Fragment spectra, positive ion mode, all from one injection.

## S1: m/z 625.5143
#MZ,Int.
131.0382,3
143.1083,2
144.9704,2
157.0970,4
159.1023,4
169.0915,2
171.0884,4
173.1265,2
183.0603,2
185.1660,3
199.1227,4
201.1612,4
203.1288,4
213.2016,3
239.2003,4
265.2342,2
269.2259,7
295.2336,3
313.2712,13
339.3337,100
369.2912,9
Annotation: The ion is C41H69O4+. A better scan would help confirm this. Much of the strong signal is not assigned to this ion. Elutes at 2325 s.

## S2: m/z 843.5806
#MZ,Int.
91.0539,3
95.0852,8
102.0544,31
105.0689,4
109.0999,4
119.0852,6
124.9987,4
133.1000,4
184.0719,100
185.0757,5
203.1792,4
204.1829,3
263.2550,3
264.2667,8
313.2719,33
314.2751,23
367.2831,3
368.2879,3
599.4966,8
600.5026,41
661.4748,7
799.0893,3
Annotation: Fragments with one fitting formula: 119.0852 C9H11+, 102.0544 C4H8NO2+, 95.0852 C7H11+. Formula: undetermined. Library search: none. Elutes at 2396 s.

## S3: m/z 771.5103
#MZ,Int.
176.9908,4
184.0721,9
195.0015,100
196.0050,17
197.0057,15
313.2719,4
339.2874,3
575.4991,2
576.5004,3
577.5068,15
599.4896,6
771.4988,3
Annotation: Tentative composition C40H77NaO10P+. Elutes at 2343 s.
Annotated peaks: 195.0015 C3H9NaO6P+

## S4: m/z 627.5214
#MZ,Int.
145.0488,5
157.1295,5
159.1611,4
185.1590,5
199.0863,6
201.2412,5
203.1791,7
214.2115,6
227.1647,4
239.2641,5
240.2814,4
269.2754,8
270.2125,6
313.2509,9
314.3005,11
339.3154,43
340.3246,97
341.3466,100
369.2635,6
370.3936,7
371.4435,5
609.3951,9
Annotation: Tentative composition C41H69O4+. The selected precursor is its M+2 isotope peak. Elutes at 2346 s.

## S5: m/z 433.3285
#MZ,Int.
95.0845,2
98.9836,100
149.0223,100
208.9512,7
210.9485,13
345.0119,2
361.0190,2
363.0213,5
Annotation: Tentative composition C27H45O4+. Much of the strong signal is not assigned to this ion. Elutes at 2365 s.

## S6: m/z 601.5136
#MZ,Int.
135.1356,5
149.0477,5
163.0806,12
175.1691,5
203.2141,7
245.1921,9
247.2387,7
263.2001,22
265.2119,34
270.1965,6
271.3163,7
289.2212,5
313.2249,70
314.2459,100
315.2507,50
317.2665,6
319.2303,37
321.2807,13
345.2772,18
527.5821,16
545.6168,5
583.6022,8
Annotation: Tentative composition C39H69O4+. A better scan would help confirm this. Elutes at 2360 s.

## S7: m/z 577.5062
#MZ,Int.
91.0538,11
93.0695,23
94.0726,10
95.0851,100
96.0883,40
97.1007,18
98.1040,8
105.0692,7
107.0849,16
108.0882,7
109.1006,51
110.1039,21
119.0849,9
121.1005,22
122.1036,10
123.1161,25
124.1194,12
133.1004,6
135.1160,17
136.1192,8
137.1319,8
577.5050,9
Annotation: Fragments with one fitting formula: 137.1319 C10H17+, 135.1160 C10H15+, 133.1004 C10H13+, 123.1161 C9H15+, 121.1005 C9H13+, 119.0849 C9H11+, 109.1006 C8H13+, 107.0849 C8H11+, 105.0692 C8H9+, 97.1007 C7H13+, 95.0851 C7H11+, 93.0695 C7H9+, 91.0538 C7H7+. Formula: undetermined. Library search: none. Elutes at 2312 s.

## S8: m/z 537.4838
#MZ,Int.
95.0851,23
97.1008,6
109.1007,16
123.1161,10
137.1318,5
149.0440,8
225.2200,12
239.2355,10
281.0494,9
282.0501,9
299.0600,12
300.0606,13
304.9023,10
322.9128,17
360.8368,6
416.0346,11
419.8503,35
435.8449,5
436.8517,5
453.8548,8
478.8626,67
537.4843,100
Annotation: Fragments with one fitting formula: 137.1318 C10H17+, 123.1161 C9H15+, 109.1007 C8H13+, 97.1008 C7H13+, 95.0851 C7H11+. Formula: undetermined. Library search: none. Elutes at 2392 s.

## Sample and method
Organism or sample type: Mus musculus
Mass spectrometer: LTQ Orbitrap Velos Pro
Study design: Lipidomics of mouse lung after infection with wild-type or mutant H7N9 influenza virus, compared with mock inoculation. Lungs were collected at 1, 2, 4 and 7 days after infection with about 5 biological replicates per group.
Material: lung
Method: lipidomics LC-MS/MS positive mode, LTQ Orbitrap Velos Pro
Time: 7 days
Project: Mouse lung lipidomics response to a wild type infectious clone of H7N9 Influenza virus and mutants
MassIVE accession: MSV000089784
